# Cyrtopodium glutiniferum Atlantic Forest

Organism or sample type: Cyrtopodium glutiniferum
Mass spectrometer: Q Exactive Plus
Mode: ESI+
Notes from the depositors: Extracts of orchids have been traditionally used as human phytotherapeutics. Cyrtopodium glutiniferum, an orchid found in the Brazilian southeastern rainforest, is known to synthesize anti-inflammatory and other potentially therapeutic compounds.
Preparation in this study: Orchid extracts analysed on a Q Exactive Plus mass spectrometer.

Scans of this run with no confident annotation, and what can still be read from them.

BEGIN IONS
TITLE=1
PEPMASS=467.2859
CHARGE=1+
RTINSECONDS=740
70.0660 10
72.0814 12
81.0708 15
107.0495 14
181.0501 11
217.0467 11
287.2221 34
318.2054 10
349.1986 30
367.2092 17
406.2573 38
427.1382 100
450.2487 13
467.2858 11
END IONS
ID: Mass differences fit C6H12O6 to 287.2221. Small ions: 107.0495 C7H7O+, 81.0708 C6H9+, 72.0814 C4H10N+, 70.0660 C4H8N+.

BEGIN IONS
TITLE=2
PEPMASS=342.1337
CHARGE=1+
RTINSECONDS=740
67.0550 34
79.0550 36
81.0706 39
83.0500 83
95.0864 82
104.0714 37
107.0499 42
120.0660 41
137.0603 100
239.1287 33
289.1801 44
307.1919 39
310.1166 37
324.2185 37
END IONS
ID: Small ions: 120.0660 C4H10NO3+, 107.0499 C7H7O+, 104.0714 C4H10NO2+, 95.0864 C7H11+, 83.0500 C5H7O+, 81.0706 C6H9+, 79.0550 C6H7+, 67.0550 C5H7+. Formula candidates: C19H20NO5+, score 0.49.

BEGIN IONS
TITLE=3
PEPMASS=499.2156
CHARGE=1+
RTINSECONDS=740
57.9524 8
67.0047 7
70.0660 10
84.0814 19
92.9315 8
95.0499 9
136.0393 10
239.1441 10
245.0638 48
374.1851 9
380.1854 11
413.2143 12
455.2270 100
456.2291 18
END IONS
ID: Mass differences fit CO2 to 455.2270. Small ions: 95.0499 C6H7O+, 84.0814 C5H10N+, 70.0660 C4H8N+.

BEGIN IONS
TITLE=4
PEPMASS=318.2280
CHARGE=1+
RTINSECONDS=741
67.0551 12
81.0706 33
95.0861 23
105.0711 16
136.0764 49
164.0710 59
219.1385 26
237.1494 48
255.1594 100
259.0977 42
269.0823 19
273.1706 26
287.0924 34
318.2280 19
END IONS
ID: Mass differences fit C2H7N to 273.1706. Small ions: 95.0861 C7H11+, 81.0706 C6H9+, 67.0551 C5H7+.

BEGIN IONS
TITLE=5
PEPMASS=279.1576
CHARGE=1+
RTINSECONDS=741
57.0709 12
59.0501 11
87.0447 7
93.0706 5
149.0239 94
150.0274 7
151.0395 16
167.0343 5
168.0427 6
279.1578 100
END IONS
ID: Best ion formula, uncertain: C14H24NaO4+. This ion alone may not settle the call.

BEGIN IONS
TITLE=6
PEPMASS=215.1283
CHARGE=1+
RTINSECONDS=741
67.0551 22 C5H7+ (C6H12O4 lost)
81.0343 13 C5H5O+ (C6H14O3 lost)
81.0707 14 C6H9+ (C5H10O4 lost)
91.0550 31 C7H7+ (C4H12O4 lost)
105.0706 19 C8H9+ (C3H10O4 lost)
107.0862 17 C8H11+ (C3H8O4 lost)
109.1018 32 C8H13+ (C3H6O4 lost)
133.1017 100 C10H13+ (CH6O4 lost)
134.1049 17
137.0715 23
151.1122 53 C10H15O+ (CH2O2 + H2O lost)
161.0967 22 C11H13O+ (3 H2O lost)
198.1858 12
215.1280 94 C11H19O4+ precursor
END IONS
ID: A weak lead: FA 11:2;O2, C11H18O4, [M+H]+.

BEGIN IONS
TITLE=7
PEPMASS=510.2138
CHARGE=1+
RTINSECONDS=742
107.0498 43 C7H7O+ hydroxybenzyl
119.0497 11 C8H7O+
121.0654 59 C8H9O+
137.0602 16 C8H9O2+
145.0289 40 C9H5O2+
147.0444 12 C9H7O2+ coumaroyl acylium
177.0553 100 C10H9O3+ feruloyl acylium
192.0662 11 C10H10NO3+
201.0553 38 C12H9O3+
312.1240 28 C18H18NO4+ (C10H14O4 lost)
355.1189 13 C20H19O6+ (C8H13NO2 lost)
462.1928 13 C27H28NO6+ (CH4O2 lost)
492.2033 21 C28H30NO7+ (H2O lost)
510.2139 36 C28H32NO8+ precursor
END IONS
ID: [M+H]+ of C28H31NO8, probably Erythro-canabisine H, COc1cc(C(O)C(CO)Oc2ccc(C=CC(=O)NCCc3ccc(O)cc3)cc2OC)ccc1O. Class: Lignan glycosides.
Structure candidates for C28H31NO8 [M+H]+, most likely first: Erythro-canabisine H, COc1cc(C(O)C(CO)Oc2ccc(C=CC(=O)NCCc3ccc(O)cc3)cc2OC)ccc1O, p=73%; other, p=27%

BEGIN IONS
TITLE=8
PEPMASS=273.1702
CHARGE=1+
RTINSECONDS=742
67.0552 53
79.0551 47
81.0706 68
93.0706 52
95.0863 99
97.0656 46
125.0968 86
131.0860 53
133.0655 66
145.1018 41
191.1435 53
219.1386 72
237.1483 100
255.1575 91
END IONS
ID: Mass differences fit 3 H2O to 219.1386. Small ions: 125.0968 C8H13O+, 97.0656 C6H9O+, 95.0863 C7H11+, 93.0706 C7H9+, 81.0706 C6H9+, 79.0551 C6H7+.

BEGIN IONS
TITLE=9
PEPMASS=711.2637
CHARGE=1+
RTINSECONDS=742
70.0658 2
74.8984 2
107.0498 3 C7H7O+
205.0479 51 C9H10NaO4+
206.0509 7
218.0560 3
232.0702 2
293.0985 11 C22H13O+
307.1160 14 C14H20NaO6+
410.1337 6
423.1401 6
602.1876 2
711.2659 100 C35H44NaO14+ precursor
END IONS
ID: C35H44NaO14+; most likely C35H44O14 as [M+Na]+. No structure assigned.

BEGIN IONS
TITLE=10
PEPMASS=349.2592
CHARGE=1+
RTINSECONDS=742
67.0552 62 C5H7+
69.0709 29 C5H9+
81.0707 58 C6H9+
93.0707 69 C7H9+
95.0864 63 C7H11+
107.0494 31 C7H7O+
107.0862 64 C8H11+
109.1016 39 C8H13+
119.0860 34 C9H11+
121.1016 42 C9H13+
133.1016 36 C10H13+
135.1175 44 C10H15+
277.2164 100
295.2280 84 C18H31O3+ (3 H2O lost)
END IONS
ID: C18H37O6+; most likely C18H36O6 as [M+H]+. No structure assigned. Class: Fatty Acyls.
Structure candidates for C18H36O6 [M+H]+, most likely first: 9,10,12,13-Tetrahydroxyoctadecanoic acid, CCCCCC(O)C(O)CC(O)C(O)CCCCCCCC(=O)O, p=19%; O=C(O)CCCCCCCC(O)CCC(O)C(O)CCCCCO (in silico), p=5%; other, p=76%

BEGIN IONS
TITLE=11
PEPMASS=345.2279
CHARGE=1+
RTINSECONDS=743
60.0454 66
67.0552 13 C5H7+
71.0865 28 C5H11+
81.0708 19 C6H9+
93.0707 20 C7H9+
95.0863 21 C7H11+
99.0813 22 C6H11O+
107.0499 100 C7H7O+
119.0862 13 C9H11+
223.0874 13
291.1969 14 C18H27O3+ (3 H2O lost)
292.2289 13
310.2381 18
328.2495 45
END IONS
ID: C18H33O6+; most likely C18H32O6 as [M+H]+. No structure assigned.

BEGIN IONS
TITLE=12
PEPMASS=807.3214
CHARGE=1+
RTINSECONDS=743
159.0422 17 C8H8NaO2+
204.0775 3
205.0478 53 C9H10NaO4+
206.0513 5
218.0559 4
232.0715 4
384.1579 3
397.1647 15 C21H26NaO6+
398.1689 4
411.1792 3 C22H28NaO6+
415.1352 6 C29H19O3+
428.1822 3
429.1510 6 C30H21O3+
807.3214 100 C41H52NaO15+ precursor
END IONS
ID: Best ion formula, uncertain: C41H52NaO15+.
Structure candidates for C41H52O15 [M+Na]+, most likely first: COc1cc(CC(CO)C(CO)Cc2ccc(OC(CO)C(O)c3cc(OC)c(OC(CO)C(O)c4ccc(O)c(OC)c4)c(OC)c3)c(OC)c2)ccc1O (in silico), p=10%; other, p=90%

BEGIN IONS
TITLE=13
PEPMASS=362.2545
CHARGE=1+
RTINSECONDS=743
60.0452 55 C2H6NO+
79.0548 32 C6H7+
81.0706 52 C6H9+
93.0705 44 C7H9+
95.0863 47 C7H11+
106.0507 74 C3H8NO3+
107.0497 66 C7H7O+
121.0651 43 C8H9O+
167.0706 48 C9H11O3+ (C9H25NO3 lost)
177.0553 42 C10H9O3+ (C8H27NO3 lost)
181.0503 45 C9H9O4+ (C9H27NO2 lost)
181.0865 100 C10H13O3+ (C8H23NO3 lost)
291.1962 40 C18H27O3+ (H9NO3 lost)
309.2062 34
END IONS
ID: Best ion formula, uncertain: C18H36NO6+.

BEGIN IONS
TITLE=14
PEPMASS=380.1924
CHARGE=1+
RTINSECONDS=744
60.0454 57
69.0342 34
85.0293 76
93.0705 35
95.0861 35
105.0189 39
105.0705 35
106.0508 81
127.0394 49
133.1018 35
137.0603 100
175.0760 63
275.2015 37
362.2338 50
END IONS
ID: Formula candidates: C16H30NO9+, score 0.82. If C16H30NO9+: fragments: 175.0760 C11H11O2+, 137.0603 C8H9O2+, 133.1018 C10H13+, 127.0394 C6H7O3+, 105.0705 C8H9+, 105.0189 C3H5O4+, 95.0861 C7H11+, 93.0705 C7H9+, 85.0293 C4H5O2+, 69.0342 C4H5O+.

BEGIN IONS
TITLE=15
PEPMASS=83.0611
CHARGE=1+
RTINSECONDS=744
53.0030 1
53.0394 1
55.0186 1
55.0552 14
56.0504 21 C3H6N+ (HCN lost)
67.0550 1
83.0612 100 C4H7N2+ precursor
END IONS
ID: Best ion formula, uncertain: C4H7N2+.
Structure candidates for C4H6N2 [M+H]+, most likely first: Fomepizole, Cc1cn[nH]c1, p=9%; 4-methylimidazole, Cc1cnc[nH]1, p=7%; 1-Methylimidazole, Cn1ccnc1, p=5%; 2-Methylimidazole, Cc1ncc[nH]1, p=4%; other, p=75%

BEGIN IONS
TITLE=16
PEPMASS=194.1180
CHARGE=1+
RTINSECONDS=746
67.0551 17 C5H7+ (C6H9NO2 lost)
79.0550 22 C6H7+ (C5H9NO2 lost)
81.0707 46 C6H9+ (C5H7NO2 lost)
89.0605 38
93.0706 32 C7H9+ (C4H7NO2 lost)
95.0863 22 C7H11+ (C4H5NO2 lost)
98.0608 30 C5H8NO+ (C6H8O lost)
107.0499 30 C7H7O+ (C4H9NO lost)
107.0862 21 C8H11+ (C3H5NO2 lost)
135.0446 70 C8H7O2+ (C3H9N lost)
135.1174 37 C10H15+ (CHNO2 lost)
138.0555 22 C7H8NO2+ (C4H8 lost)
163.0395 21
194.1179 100 C11H16NO2+ precursor
END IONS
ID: Best ion formula, uncertain: C11H16NO2+.

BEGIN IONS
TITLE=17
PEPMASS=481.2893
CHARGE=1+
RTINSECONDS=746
70.0659 6 C4H8N+
81.0706 4 C6H9+
90.1190 3
95.0862 3 C7H11+
107.0499 11 C7H7O+
137.0602 6 C8H9O2+
151.0482 10 C5H8N2NaO2+
152.0313 4
169.0593 3 C5H10N2NaO3+
203.1777 3
334.2349 6
353.2315 4 C18H34NaO5+ (C5H8N2O2 lost)
441.1174 16
481.2898 100 C23H42N2NaO7+ precursor
END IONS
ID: C23H42N2NaO7+; most likely C23H42N2O7 as [M+Na]+. No structure assigned. Class: Carboxylic acids and derivatives. A better scan would help confirm this.

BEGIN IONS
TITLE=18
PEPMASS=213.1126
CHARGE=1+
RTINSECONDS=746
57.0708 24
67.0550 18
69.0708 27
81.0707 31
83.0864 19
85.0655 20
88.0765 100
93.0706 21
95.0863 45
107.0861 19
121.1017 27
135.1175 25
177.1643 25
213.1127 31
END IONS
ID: Mass differences fit C5H8O4 to 81.0707, C6H10O4 to 67.0550. Small ions: 135.1175 C10H15+, 121.1017 C9H13+, 107.0861 C8H11+, 95.0863 C7H11+, 93.0706 C7H9+, 88.0765 C4H10NO+, 85.0655 C5H9O+, 83.0864 C6H11+, 81.0707 C6H9+, 67.0550 C5H7+.

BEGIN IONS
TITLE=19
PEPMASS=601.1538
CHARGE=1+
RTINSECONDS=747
107.0497 11 C7H7O+
137.0602 6 C8H9O2+
167.0713 12 C9H11O3+
247.0592 4 C11H12NaO5+
305.0860 6 C10H18NaO9+
365.1064 100 C12H22NaO11+
439.2316 9
END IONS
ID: C27H30NaO14+; most likely C27H30O14 as [M+Na]+. No structure assigned. A better scan would help confirm this.

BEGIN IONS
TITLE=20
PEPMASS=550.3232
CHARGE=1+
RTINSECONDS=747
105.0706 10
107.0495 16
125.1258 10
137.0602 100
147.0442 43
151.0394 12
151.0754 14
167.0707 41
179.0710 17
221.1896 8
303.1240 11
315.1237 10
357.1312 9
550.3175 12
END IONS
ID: Small ions: 151.0394 C8H7O3+, 107.0495 C7H7O+, 105.0706 C8H9+.

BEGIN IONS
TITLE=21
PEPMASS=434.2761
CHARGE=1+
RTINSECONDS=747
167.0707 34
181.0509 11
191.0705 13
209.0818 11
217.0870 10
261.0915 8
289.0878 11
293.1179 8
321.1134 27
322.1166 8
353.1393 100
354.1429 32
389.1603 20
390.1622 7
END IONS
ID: Best ion formula, uncertain: C21H40NO8+. This ion alone may not settle the call. Some main peaks are unassigned, so the spectrum may be mixed.

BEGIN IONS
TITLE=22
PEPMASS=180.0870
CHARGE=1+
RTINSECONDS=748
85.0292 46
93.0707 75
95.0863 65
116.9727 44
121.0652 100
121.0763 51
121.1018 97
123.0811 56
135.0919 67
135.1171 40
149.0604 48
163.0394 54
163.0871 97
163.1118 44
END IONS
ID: Ion formula C6H14NO5+; adduct and structure open. This ion alone may not settle the call. Some main peaks are unassigned, so the spectrum may be mixed.

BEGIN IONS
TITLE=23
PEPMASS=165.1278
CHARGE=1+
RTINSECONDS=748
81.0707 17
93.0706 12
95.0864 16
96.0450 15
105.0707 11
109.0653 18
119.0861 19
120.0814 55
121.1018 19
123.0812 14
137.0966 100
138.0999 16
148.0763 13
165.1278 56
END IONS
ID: Mass differences fit C2H4 to 137.0966, C3H6 to 123.0812, C2H6O to 119.0861, C4H8 to 109.0653. Small ions: 137.0966 C9H13O+, 123.0812 C8H11O+, 121.1018 C9H13+, 120.0814 C8H10N+, 119.0861 C9H11+, 109.0653 C7H9O+, 105.0707 C8H9+, 95.0864 C7H11+, 93.0706 C7H9+, 81.0707 C6H9+.

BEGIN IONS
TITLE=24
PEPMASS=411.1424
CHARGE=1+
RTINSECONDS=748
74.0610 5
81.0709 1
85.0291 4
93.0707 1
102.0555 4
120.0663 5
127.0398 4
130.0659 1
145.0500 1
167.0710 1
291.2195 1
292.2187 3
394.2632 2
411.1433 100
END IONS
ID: Ion formula C21H24NaO7+; adduct and structure open. This ion alone may not settle the call.

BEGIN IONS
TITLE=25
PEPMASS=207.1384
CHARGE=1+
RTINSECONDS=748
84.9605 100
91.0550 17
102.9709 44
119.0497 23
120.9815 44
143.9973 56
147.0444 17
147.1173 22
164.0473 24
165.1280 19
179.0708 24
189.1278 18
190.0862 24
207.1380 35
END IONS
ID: Ion formula C13H19O2+; adduct and structure open. Some main peaks are unassigned, so the spectrum may be mixed.

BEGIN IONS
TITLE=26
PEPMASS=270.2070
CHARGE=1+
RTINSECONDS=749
69.0706 45 C5H9+
71.0500 76 C4H7O+ (C11H21NO2 lost)
71.0863 46 C5H11+ (C10H17NO3 lost)
81.0706 67 C6H9+ (C9H19NO3 lost)
85.0291 47 C4H5O2+ (C11H23NO lost)
93.0706 54 C7H9+ (C8H19NO3 lost)
95.0501 70 C6H7O+ (C9H21NO2 lost)
95.0863 79 C7H11+ (C8H17NO3 lost)
105.0704 50 C8H9+ (C7H19NO3 lost)
126.0555 48
137.0600 48 C8H9O2+ (C7H19NO lost)
183.0367 52
201.0476 100
235.1334 53
END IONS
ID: Ion formula C15H28NO3+; adduct and structure open.

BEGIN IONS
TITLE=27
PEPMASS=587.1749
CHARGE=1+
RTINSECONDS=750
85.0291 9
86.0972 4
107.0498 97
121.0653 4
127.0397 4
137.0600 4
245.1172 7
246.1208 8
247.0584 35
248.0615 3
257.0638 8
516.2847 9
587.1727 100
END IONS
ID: Small ions: 107.0498 C7H7O+, 85.0291 C4H5O2+.

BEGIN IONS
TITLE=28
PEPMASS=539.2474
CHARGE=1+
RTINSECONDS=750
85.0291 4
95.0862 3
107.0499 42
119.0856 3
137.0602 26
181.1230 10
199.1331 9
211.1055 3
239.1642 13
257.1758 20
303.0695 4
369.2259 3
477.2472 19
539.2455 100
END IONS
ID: Small ions: 107.0499 C7H7O+, 95.0862 C7H11+, 85.0291 C4H5O2+.

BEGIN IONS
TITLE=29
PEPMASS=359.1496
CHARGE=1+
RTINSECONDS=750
57.0343 21 C3H5O+
81.0705 24 C6H9+
88.0766 18
95.0861 26 C7H11+
123.0808 24 C8H11O+
137.0604 48 C8H9O2+
151.0396 57 C8H7O3+
161.0605 21 C10H9O2+ (C10H14O4 lost)
169.0867 21 C9H13O3+ (C11H10O3 lost)
197.0964 22 C14H13O+ (C6H10O5 lost)
255.1023 100 C16H15O3+ (C4H8O3 lost)
291.1021 20
341.1389 63
359.1491 49 C20H23O6+ precursor
END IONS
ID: C20H23O6+; most likely C20H22O6 as [M+H]+. No structure assigned.
Structure candidates for C20H22O6 [M+H]+, most likely first: pinoresinol, COc1cc(C2OCC3C(c4ccc(O)c(OC)c4)OCC23)ccc1O, p=9%; Dehydrodiconiferyl alcohol, COc1cc(C2Oc3c(OC)cc(C=CCO)cc3C2CO)ccc1O, p=9%; other, p=82%
